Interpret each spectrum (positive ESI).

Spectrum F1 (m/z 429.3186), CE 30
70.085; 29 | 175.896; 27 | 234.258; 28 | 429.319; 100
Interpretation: Ion formula probably C22H46NaO6+. Another ion of the same compound would help confirm this. The spectrum may be mixed. It comes off at 1564 s.

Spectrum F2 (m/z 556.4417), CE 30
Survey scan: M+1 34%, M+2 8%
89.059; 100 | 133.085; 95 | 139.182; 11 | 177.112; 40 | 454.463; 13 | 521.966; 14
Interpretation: Tentatively Octaethylene glycol monododecyl ether, CCCCCCCCCCCCOCCOCCOCCOCCOCCOCCOCCOCCO or a related isomer (C28H58O9, [M+NH4]+). Likely class: Organooxygen compounds. It comes off at 1562 s.
Candidates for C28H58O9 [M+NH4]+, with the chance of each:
  Octaethylene glycol monododecyl ether, CCCCCCCCCCCCOCCOCCOCCOCCOCCOCCOCCOCCO: 0.70
  not listed: 0.30
Peak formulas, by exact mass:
  177.112 = C8H17O4+
  133.085 = C6H13O3+
  89.059 = C4H9O2+

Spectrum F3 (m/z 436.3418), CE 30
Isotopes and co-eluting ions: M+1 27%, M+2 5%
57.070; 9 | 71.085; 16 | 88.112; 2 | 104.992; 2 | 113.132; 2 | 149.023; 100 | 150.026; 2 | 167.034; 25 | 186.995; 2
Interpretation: Likely formula C26H42O4 ([M+NH4]+, ion C26H46NO4+). Likely class: Benzene and substituted derivatives. It comes off at 1562 s.
Candidates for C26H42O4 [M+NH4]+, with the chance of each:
  Dinonyl phthalate, CCCCCCCCCOC(=O)c1ccccc1C(=O)OCCCCCCCCC: 0.11
  Octyl decyl phthalate, CCCCCCCCCCOC(=O)c1ccccc1C(=O)OCCCCCCCC: 0.05
  1-O-heptyl 2-O-undecyl benzene-1,2-dicarboxylate, CCCCCCCCCCCOC(=O)c1ccccc1C(=O)OCCCCCCC: 0.04
  bis(2-ethylheptyl) benzene-1,2-dicarboxylate, CCCCCC(CC)COC(=O)c1ccccc1C(=O)OCC(CC)CCCCC: 0.03
  not listed: 0.77
Peak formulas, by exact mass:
  167.034 = C8H7O4+
  149.023 = C8H5O3+
  71.085 = C5H11+
  57.070 = C4H9+

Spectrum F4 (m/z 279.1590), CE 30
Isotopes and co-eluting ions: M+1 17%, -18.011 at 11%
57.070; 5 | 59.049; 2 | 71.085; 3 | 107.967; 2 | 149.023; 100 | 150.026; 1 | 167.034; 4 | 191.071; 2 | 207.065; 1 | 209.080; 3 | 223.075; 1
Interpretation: [M+H]+ of C16H22O4; best candidate, uncertain: MEHP, CCCCC(CC)COC(=O)c1ccccc1C(=O)O. Likely class: Benzene and substituted derivatives. It comes off at 1564 s.
Candidates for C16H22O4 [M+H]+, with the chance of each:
  MEHP, CCCCC(CC)COC(=O)c1ccccc1C(=O)O: 0.66
  Octyl hydrogen phthalate, CCCCCCCCOC(=O)c1ccccc1C(=O)O: 0.04
  not listed: 0.30
Peak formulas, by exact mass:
  167.034 = C8H7O4+ (C8H16 lost)
  149.023 = C8H5O3+ (C8H18O lost)
  57.070 = C4H9+

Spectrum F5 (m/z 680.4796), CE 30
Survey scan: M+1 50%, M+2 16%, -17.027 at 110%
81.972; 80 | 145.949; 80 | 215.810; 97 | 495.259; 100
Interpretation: Ion formula C42H67NO4P+; adduct and structure open. Another ion of the same compound would help confirm this. Some main peaks are unassigned, so the spectrum may be mixed. It comes off at 1562 s.

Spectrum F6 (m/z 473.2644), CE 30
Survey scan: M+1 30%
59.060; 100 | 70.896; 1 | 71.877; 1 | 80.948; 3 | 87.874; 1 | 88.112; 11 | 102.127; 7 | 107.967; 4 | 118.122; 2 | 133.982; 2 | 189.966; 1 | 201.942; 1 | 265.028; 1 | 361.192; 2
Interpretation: Ranked ion formulas (unconfirmed): C26H37N2O6+ (57% of fragment height). Assuming C26H37N2O6+: peaks explained: 102.127 C6H16N+, 88.112 C5H14N+, 59.060 C2H7N2+. It comes off at 1564 s.

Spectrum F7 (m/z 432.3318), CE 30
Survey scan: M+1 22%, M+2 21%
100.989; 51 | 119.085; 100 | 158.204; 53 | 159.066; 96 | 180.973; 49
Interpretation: Ion formula probably C23H46NO6+. It comes off at 1562 s.
Peak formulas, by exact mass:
  159.066 = C7H11O4+
  119.085 = C9H11+

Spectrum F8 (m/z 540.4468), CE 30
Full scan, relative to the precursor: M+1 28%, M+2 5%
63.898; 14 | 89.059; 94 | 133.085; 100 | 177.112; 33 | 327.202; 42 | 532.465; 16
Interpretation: Tentatively CCCCCCCCCCCCCCOCCOCCOCCOCCOCCOCCOCCO or a related isomer (C28H58O8, [M+NH4]+). Likely class: Organooxygen compounds. It comes off at 1562 s.
Candidates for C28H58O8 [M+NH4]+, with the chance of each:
  CCCCCCCCCCCCCCOCCOCCOCCOCCOCCOCCOCCO: 0.60
  not listed: 0.40

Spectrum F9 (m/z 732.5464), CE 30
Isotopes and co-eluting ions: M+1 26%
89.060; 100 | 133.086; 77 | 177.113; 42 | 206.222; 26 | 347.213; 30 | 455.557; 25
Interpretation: Tentatively CCCCCCCCCCCCOCCOCCOCCOCCOCCOCCOCCOCCOCCOCCOCCOCCO or a related isomer (C36H74O13, [M+NH4]+). A better scan would help confirm this. It comes off at 1562 s.
Candidates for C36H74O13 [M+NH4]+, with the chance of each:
  CCCCCCCCCCCCOCCOCCOCCOCCOCCOCCOCCOCCOCCOCCOCCOCCO: 0.27
  not listed: 0.73
Peak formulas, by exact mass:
  133.086 = C6H13O3+
  89.060 = C4H9O2+

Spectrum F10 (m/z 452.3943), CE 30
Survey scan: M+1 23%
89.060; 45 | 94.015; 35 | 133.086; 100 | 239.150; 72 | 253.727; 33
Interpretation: Likely formula C24H50O6 ([M+NH4]+, ion C24H54NO6+). It comes off at 1563 s.
Candidates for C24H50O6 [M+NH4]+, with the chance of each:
  CCCCCCCCCCCCCCOCCOCCOCCOCCOCCO: 0.26
  not listed: 0.74

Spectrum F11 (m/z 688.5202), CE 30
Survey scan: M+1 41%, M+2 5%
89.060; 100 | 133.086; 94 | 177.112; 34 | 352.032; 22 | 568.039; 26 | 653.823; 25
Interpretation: Tentatively CCCCCCCCCCCCOCCOCCOCCOCCOCCOCCOCCOCCOCCOCCOCCO or a related isomer (C34H70O12, [M+NH4]+). Likely class: Organooxygen compounds. It comes off at 1564 s.
Candidates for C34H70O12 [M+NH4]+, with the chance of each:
  CCCCCCCCCCCCOCCOCCOCCOCCOCCOCCOCCOCCOCCOCCOCCO: 0.67
  not listed: 0.33
Peak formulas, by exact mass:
  177.112 = C8H17O4+
  133.086 = C6H13O3+
  89.060 = C4H9O2+

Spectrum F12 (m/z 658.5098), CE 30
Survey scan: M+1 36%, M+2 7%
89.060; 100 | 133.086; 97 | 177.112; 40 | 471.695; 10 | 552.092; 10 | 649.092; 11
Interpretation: Likely formula C33H68O11 ([M+NH4]+, ion C33H72NO11+). It comes off at 1563 s.
Candidates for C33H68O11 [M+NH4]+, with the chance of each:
  C13-Alcohol-10-ethoxylate, CCCCCCCCCCCCCOCCOCCOCCOCCOCCOCCOCCOCCOCCOCCO: 0.23
  CCCCCCCCCCCC(C)OCCOCCOCCOCCOCCOCCOCCOCCOCCOCCO: 0.20
  CC(C)CCCCCCCCCCOCCOCCOCCOCCOCCOCCOCCOCCOCCOCCO: 0.05
  not listed: 0.52
Peak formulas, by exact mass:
  177.112 = C8H17O4+
  133.086 = C6H13O3+
  89.060 = C4H9O2+

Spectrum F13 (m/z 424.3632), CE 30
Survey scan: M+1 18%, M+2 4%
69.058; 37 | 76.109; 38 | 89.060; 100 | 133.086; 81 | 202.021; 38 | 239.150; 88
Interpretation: Ion formula probably C22H50NO6+. Likely class: Organooxygen compounds. A better scan would help confirm this. It comes off at 1564 s.

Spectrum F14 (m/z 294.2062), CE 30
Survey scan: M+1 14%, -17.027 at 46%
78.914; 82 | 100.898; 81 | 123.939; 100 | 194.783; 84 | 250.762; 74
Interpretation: Ion formula probably C17H28NO3+. A better scan would help confirm this. Some main peaks are unassigned, so the spectrum may be mixed. It comes off at 1561 s.

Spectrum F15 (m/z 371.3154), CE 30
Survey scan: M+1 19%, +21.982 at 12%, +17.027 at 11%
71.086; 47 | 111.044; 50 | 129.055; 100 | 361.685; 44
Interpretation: Tentatively Di(2-ethylhexyl) adipate, CCCCC(CC)COC(=O)CCCCC(=O)OCC(CC)CCCC or a related isomer (C22H42O4, [M+H]+). Likely class: Fatty Acyls. It comes off at 1562 s.
Candidates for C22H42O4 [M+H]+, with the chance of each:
  Di(2-ethylhexyl) adipate, CCCCC(CC)COC(=O)CCCCC(=O)OCC(CC)CCCC: 0.28
  Dioctyl adipate, CCCCCCCCOC(=O)CCCCC(=O)OCCCCCCCC: 0.14
  bis(6-methylheptyl) hexanedioate, CC(C)CCCCCOC(=O)CCCCC(=O)OCCCCCC(C)C: 0.04
  not listed: 0.54
Peak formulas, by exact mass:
  129.055 = C6H9O3+
  111.044 = C6H7O2+
  71.086 = C5H11+

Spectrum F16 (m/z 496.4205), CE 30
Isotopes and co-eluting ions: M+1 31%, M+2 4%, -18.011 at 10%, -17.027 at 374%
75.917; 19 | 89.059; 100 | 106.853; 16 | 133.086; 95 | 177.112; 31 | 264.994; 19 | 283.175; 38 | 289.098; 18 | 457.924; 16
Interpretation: Likely formula C26H54O7 ([M+NH4]+, ion C26H58NO7+). It comes off at 1562 s.
Candidates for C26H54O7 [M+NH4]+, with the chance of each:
  3,6,9,12,15,18-Hexaoxadotriacontan-1-ol, CCCCCCCCCCCCCCOCCOCCOCCOCCOCCOCCO: 0.30
  CCCCCCCCCCCCC(C)OCCOCCOCCOCCOCCOCCO (in silico): 0.07
  not listed: 0.63
Peak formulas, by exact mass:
  283.175 = C12H27O7+

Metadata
Organism or sample type: Caenorhabditis elegans
Acquired on: Thermo Orbitrap ID-X Tribrid
Run details: material: whole worms (day 1 adults); method: positive mode lipidomics, C18; time: day 1 adult; medium: NGM plates with OP50, 51 mM NaCl; genotype: osm-8(dr170) ptr-23(dr180) double mutant; chromatography: Reversed phase; Thermo Accucore Vanquish C18+ UHPLC (100 x 2.1mm, 1.5um)
Dataset: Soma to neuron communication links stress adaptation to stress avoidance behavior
